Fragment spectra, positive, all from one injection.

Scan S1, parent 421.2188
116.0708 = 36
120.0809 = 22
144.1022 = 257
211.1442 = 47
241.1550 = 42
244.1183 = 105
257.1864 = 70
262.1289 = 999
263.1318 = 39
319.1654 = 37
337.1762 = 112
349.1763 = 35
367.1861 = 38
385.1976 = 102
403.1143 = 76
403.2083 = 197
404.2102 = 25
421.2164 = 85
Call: Neutral losses: H2O to 403.2083, 2 H2O to 385.1976. Candidate ion formulas, none certain: C18H33N2O9+ (score 0.60, explains 86%). If right, neutral C18H32N2O9, [M+H]+. If C18H33N2O9+: fragments: 403.2083 C18H31N2O8+, 385.1976 C18H29N2O7+, 337.1762 C17H25N2O5+, 262.1289 C11H20NO6+, 257.1864 C13H25N2O3+, 244.1183 C11H18NO5+, 241.1550 C12H21N2O3+, 211.1442 C11H19N2O2+, 144.1022 C7H14NO2+. Observed at 140 s.

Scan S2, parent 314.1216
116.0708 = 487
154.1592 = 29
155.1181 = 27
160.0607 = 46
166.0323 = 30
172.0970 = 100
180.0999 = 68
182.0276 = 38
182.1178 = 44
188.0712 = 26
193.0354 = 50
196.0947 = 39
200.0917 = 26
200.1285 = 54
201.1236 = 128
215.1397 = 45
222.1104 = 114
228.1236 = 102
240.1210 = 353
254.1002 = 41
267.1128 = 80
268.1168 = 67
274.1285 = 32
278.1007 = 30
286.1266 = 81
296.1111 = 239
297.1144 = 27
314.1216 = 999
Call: Neutral losses: H2O to 296.1111, CO to 286.1266, CH2O2 to 268.1168, C2H2O3 to 240.1210. Candidate ion formulas, none certain: C12H21NNaO7+ (score 0.87, explains 83%). If right, neutral C12H21NO7, [M+Na]+. If C12H21NNaO7+: peaks explained: 296.1111 C12H19NNaO6+, 286.1266 C11H21NNaO6+, 274.1285 C12H20NO6+, 268.1168 C11H19NNaO5+, 254.1002 C10H17NNaO5+, 240.1210 C10H19NNaO4+, 228.1236 C11H18NO4+, 222.1104 C10H17NNaO3+, 200.1285 C10H18NO3+, 200.0917 C9H14NO4+, 196.0947 C8H15NNaO3+, 193.0354 C6H9O7+, 188.0712 C11H10NO2+, 182.1178 C10H16NO2+, 180.0999 C8H15NNaO2+, 172.0970 C8H14NO3+, 160.0607 C6H10NO4+, 116.0708 C5H10NO2+. Observed at 135 s.

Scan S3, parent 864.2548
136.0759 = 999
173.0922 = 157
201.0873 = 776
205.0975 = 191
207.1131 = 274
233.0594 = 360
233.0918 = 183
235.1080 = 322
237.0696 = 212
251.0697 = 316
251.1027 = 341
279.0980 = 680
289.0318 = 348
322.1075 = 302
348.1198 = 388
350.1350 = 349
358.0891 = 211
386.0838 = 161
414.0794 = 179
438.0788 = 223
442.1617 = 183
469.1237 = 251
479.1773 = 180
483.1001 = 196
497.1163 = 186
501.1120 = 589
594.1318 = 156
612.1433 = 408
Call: Low-mass fragments fit 173.0922 C7H13N2O3+, 136.0759 C8H10NO+. Often a marker: 136.0759 (tyrosine immonium); isomers are possible. Observed at 131 s.

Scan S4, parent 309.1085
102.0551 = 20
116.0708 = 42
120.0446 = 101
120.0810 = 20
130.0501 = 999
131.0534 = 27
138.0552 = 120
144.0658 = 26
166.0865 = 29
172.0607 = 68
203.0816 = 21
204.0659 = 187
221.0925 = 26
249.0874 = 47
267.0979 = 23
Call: Candidate ion formulas, none certain: C14H17N2O6+ (score 0.78, explains 90%). If right, neutral C14H16N2O6, [M+H]+. If C14H17N2O6+: fragment formulas: 249.0874 C12H13N2O4+, 204.0659 C11H10NO3+, 172.0607 C7H10NO4+, 138.0552 C7H8NO2+, 130.0501 C5H8NO3+, 120.0446 C7H6NO+, 116.0708 C5H10NO2+. Observed at 120 s.

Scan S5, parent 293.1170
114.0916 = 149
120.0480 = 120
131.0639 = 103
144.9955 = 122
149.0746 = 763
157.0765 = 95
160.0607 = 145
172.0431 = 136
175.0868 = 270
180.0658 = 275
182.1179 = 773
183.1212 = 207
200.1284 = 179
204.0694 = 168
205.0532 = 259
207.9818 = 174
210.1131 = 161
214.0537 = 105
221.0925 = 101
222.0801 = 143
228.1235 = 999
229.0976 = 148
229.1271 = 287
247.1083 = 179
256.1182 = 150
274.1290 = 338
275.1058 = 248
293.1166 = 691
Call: Neutral losses: H2O to 275.1058, C6H10O5 to 131.0639. Candidate ion formulas, none certain: C11H21N2O5S+ (score 0.51, explains 69%). If right, neutral C11H20N2O5S, [M+H]+. If C11H21N2O5S+: fragments: 275.1058 C11H19N2O4S+, 228.1235 C11H18NO4+, 222.0801 C8H16NO4S+, 221.0925 C11H13N2O3+, 214.0537 C9H12NO3S+, 210.1131 C11H16NO3+, 205.0532 C8H13O4S+, 204.0694 C8H14NO3S+, 200.1284 C10H18NO3+, 182.1179 C10H16NO2+, 180.0658 C9H10NO3+, 175.0868 C10H11N2O+, 172.0431 C7H10NO2S+, 160.0607 C6H10NO4+, 157.0765 C10H9N2+, 149.0746 C5H13N2OS+, 144.9955 C5H5O3S+, 131.0639 C5H11N2S+, 120.0480 C4H10NOS+, 114.0916 C6H12NO+. Observed at 129 s.

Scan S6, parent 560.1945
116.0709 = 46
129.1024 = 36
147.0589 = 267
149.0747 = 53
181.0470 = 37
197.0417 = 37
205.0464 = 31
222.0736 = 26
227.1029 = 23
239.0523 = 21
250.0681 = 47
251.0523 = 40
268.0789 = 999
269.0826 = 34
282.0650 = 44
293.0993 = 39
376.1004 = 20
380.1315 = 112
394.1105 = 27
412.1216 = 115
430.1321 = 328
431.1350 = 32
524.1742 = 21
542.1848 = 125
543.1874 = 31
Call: Neutral losses: H2O to 542.1848, C6H12O6 to 380.1315. Observed at 103 s.

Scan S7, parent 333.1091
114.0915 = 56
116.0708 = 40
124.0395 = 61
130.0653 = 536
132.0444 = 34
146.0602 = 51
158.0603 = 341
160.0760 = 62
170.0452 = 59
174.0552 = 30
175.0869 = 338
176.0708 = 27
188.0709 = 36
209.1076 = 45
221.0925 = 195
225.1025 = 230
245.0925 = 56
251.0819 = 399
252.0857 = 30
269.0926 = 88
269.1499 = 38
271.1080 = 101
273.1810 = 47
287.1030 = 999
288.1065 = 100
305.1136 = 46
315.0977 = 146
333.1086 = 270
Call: Ion C16H17N2O6+, likely [M+H]+ of C16H16N2O6; structure open. Estimated probability 0.75. Observed at 133 s.
Peaks:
  114.0915 = C6H12NO+
  124.0395 = C6H6NO2+
  130.0653 = C9H8N+
  146.0602 = C9H8NO+
  158.0603 = C10H8NO+
  160.0760 = C10H10NO+
  170.0452 = C7H8NO4+
  175.0869 = C10H11N2O+
  209.1076 = C14H13N2+
  221.0925 = C11H13N2O3+
  225.1025 = C14H13N2O+
  245.0925 = C13H13N2O3+
  251.0819 = C15H11N2O2+
  269.0926 = C15H13N2O3+
  271.1080 = C15H15N2O3+
  287.1030 = C15H15N2O4+
  305.1136 = C15H17N2O5+
  315.0977 = C16H15N2O5+
  333.1086 = C16H17N2O6+ (precursor)

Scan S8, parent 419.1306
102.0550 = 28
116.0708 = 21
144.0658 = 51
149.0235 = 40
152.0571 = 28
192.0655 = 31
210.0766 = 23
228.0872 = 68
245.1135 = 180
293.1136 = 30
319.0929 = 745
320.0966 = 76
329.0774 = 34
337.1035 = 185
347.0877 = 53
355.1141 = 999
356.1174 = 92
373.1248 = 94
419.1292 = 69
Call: Ion C16H23N2O11+, likely [M+H]+ of C16H22N2O11; structure open. Estimated probability 0.74. Observed at 40 s.
Peaks:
  144.0658 = C6H10NO3+
  228.0872 = C10H14NO5+
  245.1135 = C10H17N2O5+
  319.0929 = C15H15N2O6+
  337.1035 = C15H17N2O7+
  347.0877 = C16H15N2O7+
  355.1141 = C15H19N2O8+
  373.1248 = C15H21N2O9+
  419.1292 = C16H23N2O11+ (precursor)

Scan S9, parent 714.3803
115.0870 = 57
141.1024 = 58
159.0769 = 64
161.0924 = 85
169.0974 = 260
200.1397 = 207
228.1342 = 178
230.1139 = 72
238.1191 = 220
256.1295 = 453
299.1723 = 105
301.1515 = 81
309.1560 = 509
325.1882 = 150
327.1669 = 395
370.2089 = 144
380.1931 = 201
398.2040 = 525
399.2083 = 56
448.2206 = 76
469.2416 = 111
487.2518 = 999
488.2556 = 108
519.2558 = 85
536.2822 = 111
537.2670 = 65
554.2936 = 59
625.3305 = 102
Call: Low-mass fragments fit 141.1024 C7H13N2O+, 115.0870 C5H11N2O+. Observed at 114 s.

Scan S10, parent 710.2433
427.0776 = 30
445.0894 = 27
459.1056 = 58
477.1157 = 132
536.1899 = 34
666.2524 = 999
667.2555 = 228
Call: Neutral losses: CO2 to 666.2524. Candidate ion formulas, none certain: C29H45NO17P+ (score 0.11, explains 86%). Observed at 131 s.

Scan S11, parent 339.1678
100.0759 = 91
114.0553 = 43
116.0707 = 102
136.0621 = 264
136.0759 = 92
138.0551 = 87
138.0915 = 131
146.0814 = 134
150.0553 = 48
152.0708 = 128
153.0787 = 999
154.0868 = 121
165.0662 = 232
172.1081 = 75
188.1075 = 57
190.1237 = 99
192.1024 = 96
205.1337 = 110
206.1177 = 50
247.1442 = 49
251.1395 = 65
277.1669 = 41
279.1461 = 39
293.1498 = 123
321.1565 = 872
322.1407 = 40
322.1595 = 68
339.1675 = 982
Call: Neutral losses: H2O to 321.1565. Low-mass fragments fit 154.0868 C8H12NO2+, 152.0708 C8H10NO2+, 146.0814 C6H12NO3+, 138.0915 C8H12NO+, 138.0551 C7H8NO2+, 136.0759 C8H10NO+, 116.0707 C5H10NO2+, 100.0759 C5H10NO+. Candidate ion formulas, none certain: C15H23N4O5+ (score 0.19, explains 86%); C18H24N2NaO3+ (score 0.08, explains 83%). Observed at 97 s.

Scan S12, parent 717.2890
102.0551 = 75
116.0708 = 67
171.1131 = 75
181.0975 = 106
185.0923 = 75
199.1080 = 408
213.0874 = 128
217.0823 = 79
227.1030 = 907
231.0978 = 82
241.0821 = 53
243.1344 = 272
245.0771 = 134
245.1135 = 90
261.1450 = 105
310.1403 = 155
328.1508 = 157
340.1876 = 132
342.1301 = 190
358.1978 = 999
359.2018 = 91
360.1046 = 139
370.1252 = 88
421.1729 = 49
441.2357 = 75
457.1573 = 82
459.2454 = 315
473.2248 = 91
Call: Low-mass fragments fit 116.0708 C5H10NO2+, 102.0551 C4H8NO2+. Observed at 134 s.

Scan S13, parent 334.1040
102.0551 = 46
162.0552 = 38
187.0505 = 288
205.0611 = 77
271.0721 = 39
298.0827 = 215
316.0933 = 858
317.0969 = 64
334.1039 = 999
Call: Neutral losses: H2O to 316.0933, 2 H2O to 298.0827. Candidate ion formulas, none certain: C15H16N3O6+ (score 0.79, explains 88%). If right, neutral C15H15N3O6, [M+H]+. If C15H16N3O6+: fragment formulas: 316.0933 C15H14N3O5+, 298.0827 C15H12N3O4+, 271.0721 C14H11N2O4+, 205.0611 C10H9N2O3+, 187.0505 C10H7N2O2+, 162.0552 C9H8NO2+, 102.0551 C4H8NO2+. Observed at 36 s.

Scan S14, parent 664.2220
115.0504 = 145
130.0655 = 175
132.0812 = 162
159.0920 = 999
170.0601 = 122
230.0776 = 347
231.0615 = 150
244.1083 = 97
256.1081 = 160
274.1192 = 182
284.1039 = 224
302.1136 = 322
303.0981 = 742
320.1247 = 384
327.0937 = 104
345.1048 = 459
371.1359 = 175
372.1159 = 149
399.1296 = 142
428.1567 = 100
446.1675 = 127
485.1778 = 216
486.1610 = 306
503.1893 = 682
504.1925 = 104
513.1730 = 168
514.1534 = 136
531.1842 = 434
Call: Tentative composition C27H34N7O13+. Estimated probability 0.64. Observed at 106 s.
Possible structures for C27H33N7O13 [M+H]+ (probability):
  14% NC(=O)CC(NC(=O)C(CC(=O)O)NC(=O)C(CC(=O)O)NC(=O)C(CC(=O)O)NC(=O)C(N)Cc1c[nH]c2ccccc12)C(=O)O
  11% NC(CC(=O)O)C(=O)NCC(=O)NCC(=O)NC(CC(=O)O)C(=O)NC(Cc1c[nH]c2ccccc12)C(=O)NC(CC(=O)O)C(=O)O (in silico)
  75% none of these
Peaks:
  115.0504 = C4H7N2O2+
  130.0655 = C9H8N+
  132.0812 = C9H10N+
  159.0920 = C10H11N2+
  170.0601 = C11H8NO+
  244.1083 = C13H14N3O2+
  256.1081 = C14H14N3O2+
  274.1192 = C14H16N3O3+
  284.1039 = C15H14N3O3+
  345.1048 = C12H17N4O8+
  371.1359 = C18H19N4O5+
  372.1159 = C13H18N5O8+

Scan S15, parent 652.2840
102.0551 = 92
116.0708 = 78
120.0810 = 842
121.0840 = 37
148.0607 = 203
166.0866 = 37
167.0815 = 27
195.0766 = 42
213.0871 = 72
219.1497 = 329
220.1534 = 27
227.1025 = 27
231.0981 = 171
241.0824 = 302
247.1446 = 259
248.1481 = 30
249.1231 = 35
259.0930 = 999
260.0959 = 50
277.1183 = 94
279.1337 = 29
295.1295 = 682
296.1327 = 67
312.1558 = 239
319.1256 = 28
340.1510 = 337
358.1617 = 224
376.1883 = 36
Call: Tentative composition C29H42N5O12+. Estimated probability 0.57. Observed at 138 s.
Possible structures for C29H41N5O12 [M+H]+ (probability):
  4% CCC(C)C(N)C(=O)NC(CC(=O)O)C(=O)NC(CCC(=O)O)C(=O)NC(CCC(=O)O)C(=O)NC(Cc1ccccc1)C(=O)O (in silico)
  3% CC(C)CC(NC(=O)C(CC(=O)O)NC(=O)C(C)NC(=O)C(C)O)C(=O)NC(CC(=O)O)C(=O)NC(Cc1ccccc1)C(=O)O (in silico)
  3% CC(C)CC(N)C(=O)NC(CC(=O)O)C(=O)NC(CCC(=O)O)C(=O)NC(CCC(=O)O)C(=O)NC(Cc1ccccc1)C(=O)O (in silico)
  90% none of these
Peaks:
  102.0551 = C4H8NO2+
  116.0708 = C5H10NO2+
  120.0810 = C8H10N+
  148.0607 = C5H10NO4+
  195.0766 = C9H11N2O3+
  213.0871 = C9H13N2O4+
  219.1497 = C13H19N2O+
  231.0981 = C9H15N2O5+
  241.0824 = C10H13N2O5+
  247.1446 = C14H19N2O2+
  259.0930 = C10H15N2O6+
  277.1183 = C14H17N2O4+
  295.1295 = C14H19N2O5+
  312.1558 = C14H22N3O5+
  340.1510 = C15H22N3O6+
  358.1617 = C15H24N3O7+

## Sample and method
Sample origin: Streptomyces sp.
Instrument: Q Exactive
Study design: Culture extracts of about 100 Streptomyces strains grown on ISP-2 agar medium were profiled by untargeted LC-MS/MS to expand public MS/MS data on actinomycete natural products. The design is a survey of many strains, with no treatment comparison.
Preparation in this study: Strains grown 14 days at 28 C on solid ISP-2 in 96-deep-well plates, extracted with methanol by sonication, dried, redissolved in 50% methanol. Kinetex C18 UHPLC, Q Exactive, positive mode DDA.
Medium: ISP-2 agar
Material: culture extract
Method: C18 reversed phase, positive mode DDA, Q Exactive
Time: 14 days
Extract: methanol
Title: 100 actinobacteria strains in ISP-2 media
